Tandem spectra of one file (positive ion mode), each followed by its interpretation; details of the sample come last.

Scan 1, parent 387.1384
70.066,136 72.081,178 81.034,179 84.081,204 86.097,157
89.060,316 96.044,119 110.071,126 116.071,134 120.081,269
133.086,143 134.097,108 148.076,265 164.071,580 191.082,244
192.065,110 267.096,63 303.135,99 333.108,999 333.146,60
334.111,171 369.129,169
Ranked ion formulas (unconfirmed): C16H23N2O9+ (score 0.33, explains 92%). Losses from the precursor: H2O to 369.129, 3 H2O to 333.108. By mass alone: 134.097 C9H12N+, 120.081 C8H10N+, 116.071 C5H10NO2+, 89.060 C4H9O2+, 86.097 C5H12N+, 84.081 C5H10N+, 81.034 C5H5O+, 72.081 C4H10N+, 70.066 C4H8N+. Possible markers: 120.081 (phenylalanine immonium), 89.060 (polyethylene glycol unit), 86.097 (leucine or isoleucine immonium). RT 84 s.

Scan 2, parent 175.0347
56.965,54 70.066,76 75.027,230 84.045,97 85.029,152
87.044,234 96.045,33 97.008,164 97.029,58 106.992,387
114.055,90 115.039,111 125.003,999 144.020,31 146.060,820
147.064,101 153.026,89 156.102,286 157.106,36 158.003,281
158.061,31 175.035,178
By mass alone: 97.029 C5H5O2+. RT 85 s.

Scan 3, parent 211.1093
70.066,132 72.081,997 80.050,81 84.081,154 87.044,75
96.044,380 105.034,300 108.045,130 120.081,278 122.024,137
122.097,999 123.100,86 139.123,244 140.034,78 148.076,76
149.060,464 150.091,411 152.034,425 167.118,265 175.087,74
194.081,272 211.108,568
C10H15N2O3+; most likely C10H14N2O3 as [M+H]+. No structure assigned. RT 87 s.
Assigned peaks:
m/z 70.066 C4H8N+
m/z 72.081 C4H10N+
m/z 80.050 C5H6N+
m/z 84.081 C5H10N+
m/z 87.044 C4H7O2+
m/z 96.044 C5H6NO+
m/z 105.034 C7H5O+
m/z 108.045 C6H6NO+
m/z 120.081 C8H10N+
m/z 122.024 C6H4NO2+
m/z 122.097 C8H12N+
m/z 139.123 C8H15N2+
m/z 140.034 C6H6NO3+
m/z 148.076 C9H10NO+
m/z 149.060 C9H9O2+
m/z 150.091 C9H12NO+
m/z 152.034 C7H6NO3+
m/z 167.118 C9H15N2O+
m/z 175.087 C10H11N2O+
m/z 194.081 C10H12NO3+
m/z 211.108 precursor
Chance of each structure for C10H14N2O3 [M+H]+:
NCCCCn1c(C=O)ccc1C(=O)O (in silico) (0.12)
something else (0.88)

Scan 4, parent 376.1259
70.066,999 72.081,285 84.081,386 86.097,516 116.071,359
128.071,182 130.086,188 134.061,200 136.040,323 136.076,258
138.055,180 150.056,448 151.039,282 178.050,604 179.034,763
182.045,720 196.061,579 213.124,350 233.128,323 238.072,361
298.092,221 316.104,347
C15H22NO10+; most likely C15H21NO10 as [M+H]+. No structure assigned. RT 87 s.
Assigned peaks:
m/z 70.066 C4H8N+
m/z 72.081 C4H10N+
m/z 84.081 C5H10N+
m/z 86.097 C5H12N+
m/z 116.071 C5H10NO2+
m/z 128.071 C6H10NO2+
m/z 130.086 C6H12NO2+
m/z 134.061 C8H8NO+
m/z 136.040 C7H6NO2+
m/z 136.076 C8H10NO+
m/z 138.055 C7H8NO2+
m/z 150.056 C8H8NO2+
m/z 151.039 C8H7O3+
m/z 178.050 C9H8NO3+
m/z 179.034 C9H7O4+
m/z 182.045 C8H8NO4+
m/z 196.061 C9H10NO4+
m/z 238.072 C11H12NO5+
m/z 298.092 C13H16NO7+
m/z 316.104 C13H18NO8+
Chance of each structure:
CC(=O)NC1C(O)CC(O)(C(=O)O)OC1C(OC(C)=O)C(O)COC(C)=O as [M+H-H2O]+ (0.06)
CC(=O)NC1C(OC(C)=O)CC2(O)OC1C(C(O)COC(C)=O)OC2=O as [M+H]+ (0.06)
CC(=O)NC1C(O)C=C(C(=O)O)OC1C(OC(C)=O)C(O)COC(C)=O as [M+H]+ (in silico) (0.03)
something else (0.85)

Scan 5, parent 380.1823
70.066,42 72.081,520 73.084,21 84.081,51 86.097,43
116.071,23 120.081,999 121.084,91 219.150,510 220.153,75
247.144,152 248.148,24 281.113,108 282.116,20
[M+H]+ of C18H25N3O6; a weak lead is Val-Phe-Asp, CC(C)C(N)C(=O)NC(Cc1ccccc1)C(=O)NC(CC(=O)O)C(=O)O or something close to it. RT 87 s.
Assigned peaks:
m/z 70.066 C4H8N+
m/z 72.081 C4H10N+
m/z 84.081 C5H10N+
m/z 86.097 C5H12N+
m/z 120.081 C8H10N+
m/z 219.150 C13H19N2O+
m/z 247.144 C14H19N2O2+
m/z 281.113 C13H17N2O5+
Chance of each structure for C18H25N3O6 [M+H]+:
Val-Phe-Asp, CC(C)C(N)C(=O)NC(Cc1ccccc1)C(=O)NC(CC(=O)O)C(=O)O (0.63)
something else (0.37)

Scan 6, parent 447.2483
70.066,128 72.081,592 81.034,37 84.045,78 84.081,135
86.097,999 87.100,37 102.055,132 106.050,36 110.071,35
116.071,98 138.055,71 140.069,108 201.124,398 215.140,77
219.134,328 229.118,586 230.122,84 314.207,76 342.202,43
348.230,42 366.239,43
Tentative composition C19H35N4O8+. A better scan would help confirm this. RT 88 s.
Assigned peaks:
m/z 70.066 C4H8N+
m/z 72.081 C4H10N+
m/z 84.045 C4H6NO+
m/z 84.081 C5H10N+
m/z 86.097 C5H12N+
m/z 102.055 C4H8NO2+
m/z 116.071 C5H10NO2+
m/z 138.055 C7H8NO2+
m/z 140.069 C5H8N4O+•
m/z 201.124 C9H17N2O3+
m/z 215.140 C10H19N2O3+
m/z 219.134 C9H19N2O4+
m/z 229.118 C10H17N2O4+
m/z 314.207 C15H28N3O4+
m/z 342.202 C16H28N3O5+

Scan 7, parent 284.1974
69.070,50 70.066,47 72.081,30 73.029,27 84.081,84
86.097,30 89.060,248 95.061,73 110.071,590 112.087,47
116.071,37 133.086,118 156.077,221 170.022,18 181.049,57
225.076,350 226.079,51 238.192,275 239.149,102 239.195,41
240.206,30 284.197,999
C14H26N3O3+; most likely C14H25N3O3 as [M+H]+. No structure assigned. RT 88 s.
Assigned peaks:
m/z 69.070 C5H9+
m/z 70.066 C4H8N+
m/z 72.081 C4H10N+
m/z 73.029 C3H5O2+
m/z 84.081 C5H10N+
m/z 86.097 C5H12N+
m/z 95.061 C5H7N2+
m/z 110.071 C5H8N3+
m/z 112.087 C5H10N3+
m/z 116.071 C5H10NO2+
m/z 156.077 C6H10N3O2+
m/z 238.192 C13H24N3O+
m/z 240.206 C13H26N3O+
m/z 284.197 precursor

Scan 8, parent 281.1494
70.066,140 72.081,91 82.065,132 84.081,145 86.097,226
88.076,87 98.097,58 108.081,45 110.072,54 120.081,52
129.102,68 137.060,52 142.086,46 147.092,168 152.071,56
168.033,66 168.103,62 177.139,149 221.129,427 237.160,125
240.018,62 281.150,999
Tentative composition C14H21N2O4+. RT 88 s.
Assigned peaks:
m/z 70.066 C4H8N+
m/z 72.081 C4H10N+
m/z 82.065 C5H8N+
m/z 84.081 C5H10N+
m/z 86.097 C5H12N+
m/z 88.076 C4H10NO+
m/z 98.097 C6H12N+
m/z 108.081 C7H10N+
m/z 120.081 C8H10N+
m/z 129.102 C6H13N2O+
m/z 137.060 C8H9O2+
m/z 142.086 C7H12NO2+
m/z 147.092 C9H11N2+
m/z 152.071 C8H10NO2+
m/z 168.103 C9H14NO2+
m/z 177.139 C11H17N2+
m/z 221.129 C12H17N2O2+
m/z 237.160 C13H21N2O2+
m/z 281.150 precursor

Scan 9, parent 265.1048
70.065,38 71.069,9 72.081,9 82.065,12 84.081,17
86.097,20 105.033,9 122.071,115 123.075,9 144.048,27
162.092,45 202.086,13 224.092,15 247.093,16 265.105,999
Losses from the precursor: H2O to 247.093. By mass alone: 86.097 C5H12N+, 84.081 C5H10N+, 82.065 C5H8N+, 72.081 C4H10N+, 70.065 C4H8N+. Possible markers: 86.097 (leucine or isoleucine immonium), 84.081 (lysine or pipecolate immonium), 70.065 (proline immonium). RT 89 s.

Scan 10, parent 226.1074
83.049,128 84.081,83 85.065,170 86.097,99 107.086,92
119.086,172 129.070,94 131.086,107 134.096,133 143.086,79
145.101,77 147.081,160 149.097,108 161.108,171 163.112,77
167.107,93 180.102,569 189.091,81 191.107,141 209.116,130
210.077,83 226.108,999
C11H16NO4+; most likely C11H15NO4 as [M+H]+. No structure assigned. RT 89 s.
Assigned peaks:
m/z 83.049 C5H7O+
m/z 84.081 C5H10N+
m/z 85.065 C5H9O+
m/z 86.097 C5H12N+
m/z 107.086 C8H11+
m/z 119.086 C9H11+
m/z 129.070 C10H9+
m/z 131.086 C10H11+
m/z 134.096 C9H12N+
m/z 147.081 C10H11O+
m/z 149.097 C10H13O+
m/z 167.107 C10H15O2+
m/z 180.102 C10H14NO2+
m/z 210.077 C10H12NO4+
m/z 226.108 precursor

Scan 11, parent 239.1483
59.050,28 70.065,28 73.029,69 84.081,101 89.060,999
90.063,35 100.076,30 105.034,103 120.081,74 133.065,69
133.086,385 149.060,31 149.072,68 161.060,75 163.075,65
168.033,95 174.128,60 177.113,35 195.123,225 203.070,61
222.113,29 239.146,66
By mass alone: 89.060 C4H9O2+, 84.081 C5H10N+. Possible markers: 89.060 (polyethylene glycol unit). RT 89 s.

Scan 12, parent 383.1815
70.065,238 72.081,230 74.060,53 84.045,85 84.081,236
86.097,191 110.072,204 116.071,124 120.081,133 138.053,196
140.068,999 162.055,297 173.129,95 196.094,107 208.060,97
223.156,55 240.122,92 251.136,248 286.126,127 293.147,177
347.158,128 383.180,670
By mass alone: 120.081 C8H10N+, 116.071 C5H10NO2+, 86.097 C5H12N+, 84.081 C5H10N+, 84.045 C4H6NO+, 74.060 C3H8NO+, 72.081 C4H10N+, 70.065 C4H8N+. Possible markers: 86.097 (leucine or isoleucine immonium), 84.081 (lysine or pipecolate immonium), 70.065 (proline immonium). RT 89 s.

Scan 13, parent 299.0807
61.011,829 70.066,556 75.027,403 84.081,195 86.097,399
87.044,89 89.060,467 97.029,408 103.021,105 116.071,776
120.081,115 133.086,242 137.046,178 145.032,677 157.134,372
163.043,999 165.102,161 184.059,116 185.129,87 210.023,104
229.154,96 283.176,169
[M+H]+ of C11H14N4O4S; best candidate, uncertain: 5'-Methylthioinosine, CSCC1OC(n2cnc3c(=O)[nH]cnc32)C(O)C1O. Class: 5'-deoxyribonucleosides. RT 90 s.
Assigned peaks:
m/z 61.011 C2H5S+
m/z 70.066 C4H8N+
m/z 75.027 C3H7S+
m/z 84.081 C5H10N+
m/z 86.097 C5H12N+
m/z 87.044 C4H7O2+
m/z 89.060 C4H9O2+
m/z 97.029 C5H5O2+
m/z 103.021 C4H7OS+
m/z 116.071 C5H10NO2+
m/z 120.081 C8H10N+
m/z 137.046 C5H5N4O+
m/z 145.032 C6H9O2S+
m/z 163.043 C6H11O3S+
m/z 165.102 C9H13N2O+
m/z 184.059 C6H8N4O3+•
m/z 210.023 C9H8NO3S+
Chance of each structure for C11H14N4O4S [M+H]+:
5'-Methylthioinosine, CSCC1OC(n2cnc3c(=O)[nH]cnc32)C(O)C1O (0.67)
CSC1OC(Cn2cnc3c(=O)[nH]cnc32)C(O)C1O (0.06)
something else (0.27)

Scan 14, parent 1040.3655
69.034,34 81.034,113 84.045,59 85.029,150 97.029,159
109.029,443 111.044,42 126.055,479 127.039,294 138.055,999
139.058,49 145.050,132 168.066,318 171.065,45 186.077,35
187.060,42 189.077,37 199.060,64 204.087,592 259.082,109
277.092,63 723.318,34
By mass alone: 85.029 C4H5O2+, 84.045 C4H6NO+, 81.034 C5H5O+. RT 90 s.

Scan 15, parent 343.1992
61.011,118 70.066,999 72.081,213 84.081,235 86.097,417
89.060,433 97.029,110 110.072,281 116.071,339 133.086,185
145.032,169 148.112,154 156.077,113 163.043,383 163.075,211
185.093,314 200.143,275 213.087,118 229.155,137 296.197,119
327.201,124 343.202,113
C15H27N4O5+; most likely C15H26N4O5 as [M+H]+. No structure assigned. A better scan would help confirm this. RT 90 s.
Assigned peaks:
m/z 70.066 C4H8N+
m/z 72.081 C4H10N+
m/z 84.081 C5H10N+
m/z 86.097 C5H12N+
m/z 89.060 C4H9O2+
m/z 97.029 C5H5O2+
m/z 110.072 C5H8N3+
m/z 116.071 C5H10NO2+
m/z 148.112 C10H14N+
m/z 156.077 C6H10N3O2+
m/z 163.075 C10H11O2+
m/z 185.093 C8H13N2O3+
m/z 200.143 C14H18N+
m/z 213.087 C9H13N2O4+
m/z 229.155 C11H21N2O3+
m/z 343.202 precursor

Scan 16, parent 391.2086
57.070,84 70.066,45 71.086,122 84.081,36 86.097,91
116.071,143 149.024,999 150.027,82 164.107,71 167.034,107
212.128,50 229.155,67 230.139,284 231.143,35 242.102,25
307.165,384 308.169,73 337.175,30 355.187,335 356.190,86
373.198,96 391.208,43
C17H31N2O8+; most likely C17H30N2O8 as [M+H]+. No structure assigned. A better scan would help confirm this. RT 90 s.
Assigned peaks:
m/z 57.070 C4H9+
m/z 70.066 C4H8N+
m/z 71.086 C5H11+
m/z 86.097 C5H12N+
m/z 116.071 C5H10NO2+
m/z 149.024 C8H5O3+
m/z 164.107 C10H14NO+
m/z 167.034 C8H7O4+
m/z 212.128 C11H18NO3+
m/z 229.155 C11H21N2O3+
m/z 230.139 C11H20NO4+
m/z 307.165 C16H23N2O4+
m/z 355.187 C17H27N2O6+
m/z 373.198 C17H29N2O7+
m/z 391.208 precursor
Chance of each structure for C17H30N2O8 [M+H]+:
CC(C)CC(NCC(=O)C(O)C(O)C(O)CO)C(=O)N1CCCC1C(=O)O (in silico) (0.13)
something else (0.87)

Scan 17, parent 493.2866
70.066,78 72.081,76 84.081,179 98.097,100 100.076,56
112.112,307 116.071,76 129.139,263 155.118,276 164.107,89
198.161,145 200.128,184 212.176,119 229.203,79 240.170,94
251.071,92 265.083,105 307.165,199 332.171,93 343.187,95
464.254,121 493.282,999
By mass alone: 129.139 C7H17N2+, 116.071 C5H10NO2+, 112.112 C7H14N+, 98.097 C6H12N+, 84.081 C5H10N+, 72.081 C4H10N+, 70.066 C4H8N+. Possible markers: 84.081 (lysine or pipecolate immonium), 70.066 (proline immonium). RT 91 s.

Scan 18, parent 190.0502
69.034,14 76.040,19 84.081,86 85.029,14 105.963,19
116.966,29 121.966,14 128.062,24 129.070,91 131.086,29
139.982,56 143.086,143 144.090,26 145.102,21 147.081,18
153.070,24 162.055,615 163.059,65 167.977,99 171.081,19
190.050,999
C10H8NO3+; most likely C10H7NO3 as [M+H]+. No structure assigned. RT 91 s.
Assigned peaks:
m/z 162.055 C9H8NO2+
m/z 190.050 precursor
Chance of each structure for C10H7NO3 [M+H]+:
Kynurenic acid, O=C(O)c1cc(=O)c2ccccc2[nH]1 (0.36)
(8-hydroxyquinolin-2-yl) formate, O=COc1ccc2cccc(O)c2n1 (0.09)
something else (0.55)

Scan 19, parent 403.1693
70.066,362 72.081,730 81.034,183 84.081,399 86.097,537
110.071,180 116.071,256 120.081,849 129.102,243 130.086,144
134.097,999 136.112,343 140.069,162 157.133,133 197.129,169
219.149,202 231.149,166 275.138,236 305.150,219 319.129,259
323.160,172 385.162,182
Ranked ion formulas (unconfirmed): C17H27N2O9+ (score 0.19, explains 93%). By mass alone: 136.112 C9H14N+, 134.097 C9H12N+, 120.081 C8H10N+, 116.071 C5H10NO2+, 86.097 C5H12N+, 84.081 C5H10N+, 72.081 C4H10N+, 70.066 C4H8N+. Possible markers: 120.081 (phenylalanine immonium), 86.097 (leucine or isoleucine immonium), 84.081 (lysine or pipecolate immonium). RT 91 s.

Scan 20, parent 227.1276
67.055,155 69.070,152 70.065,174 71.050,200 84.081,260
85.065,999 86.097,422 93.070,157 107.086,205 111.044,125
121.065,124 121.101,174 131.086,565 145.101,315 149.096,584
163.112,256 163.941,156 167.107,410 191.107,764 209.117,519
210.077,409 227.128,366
Losses from the precursor: H2O to 209.117, 2 H2O to 191.107, C2H4O2 to 167.107, CH2O2 + H2O to 163.112. By mass alone: 107.086 C8H11+, 93.070 C7H9+, 86.097 C5H12N+, 84.081 C5H10N+, 71.050 C4H7O+, 70.065 C4H8N+, 69.070 C5H9+, 67.055 C5H7+. Possible markers: 86.097 (leucine or isoleucine immonium), 84.081 (lysine or pipecolate immonium), 70.065 (proline immonium). RT 92 s.

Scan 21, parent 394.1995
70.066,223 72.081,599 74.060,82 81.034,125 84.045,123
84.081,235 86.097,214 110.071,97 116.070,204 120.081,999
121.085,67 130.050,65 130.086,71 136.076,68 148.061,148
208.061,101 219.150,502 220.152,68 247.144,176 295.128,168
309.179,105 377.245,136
[M+H]+ of C19H27N3O6; a weak lead is Val-Phe-Glu, CC(C)C(N)C(=O)NC(Cc1ccccc1)C(=O)NC(CCC(=O)O)C(=O)O or something close to it. RT 92 s.
Assigned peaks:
m/z 70.066 C4H8N+
m/z 72.081 C4H10N+
m/z 74.060 C3H8NO+
m/z 81.034 C5H5O+
m/z 84.045 C4H6NO+
m/z 84.081 C5H10N+
m/z 86.097 C5H12N+
m/z 110.071 C5H8N3+
m/z 116.070 C5H10NO2+
m/z 120.081 C8H10N+
m/z 130.050 C5H8NO3+
m/z 130.086 C6H12NO2+
m/z 136.076 C8H10NO+
m/z 148.061 C5H10NO4+
m/z 208.061 C10H10NO4+
m/z 219.150 C13H19N2O+
m/z 247.144 C14H19N2O2+
m/z 295.128 C14H19N2O5+
Chance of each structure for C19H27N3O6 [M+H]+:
Val-Phe-Glu, CC(C)C(N)C(=O)NC(Cc1ccccc1)C(=O)NC(CCC(=O)O)C(=O)O (0.53)
something else (0.47)

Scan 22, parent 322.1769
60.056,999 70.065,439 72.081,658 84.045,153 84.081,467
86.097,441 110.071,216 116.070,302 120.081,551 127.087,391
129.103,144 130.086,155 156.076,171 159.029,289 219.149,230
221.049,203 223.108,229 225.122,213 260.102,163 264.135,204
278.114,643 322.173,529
Ranked ion formulas (unconfirmed): C16H24N3O4+ (score 0.44, explains 96%). By mass alone: 156.076 C6H10N3O2+, 129.103 C6H13N2O+, 120.081 C8H10N+, 116.070 C5H10NO2+, 110.071 C5H8N3+, 86.097 C5H12N+, 84.081 C5H10N+, 84.045 C4H6NO+, 72.081 C4H10N+, 70.065 C4H8N+. Possible markers: 120.081 (phenylalanine immonium), 110.071 (histidine immonium), 86.097 (leucine or isoleucine immonium). RT 92 s.

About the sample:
Sample origin: Mus musculus
Instrument: Q Exactive
Study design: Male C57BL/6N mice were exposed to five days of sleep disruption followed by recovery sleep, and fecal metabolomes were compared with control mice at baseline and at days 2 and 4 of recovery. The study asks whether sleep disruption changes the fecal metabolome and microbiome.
Sample metadata: strain: C57BL/6N; method: C18 UHPLC, Q Exactive, positive mode; material: feces
Title: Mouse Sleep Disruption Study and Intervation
Keywords: Sleep Disruption
Accession: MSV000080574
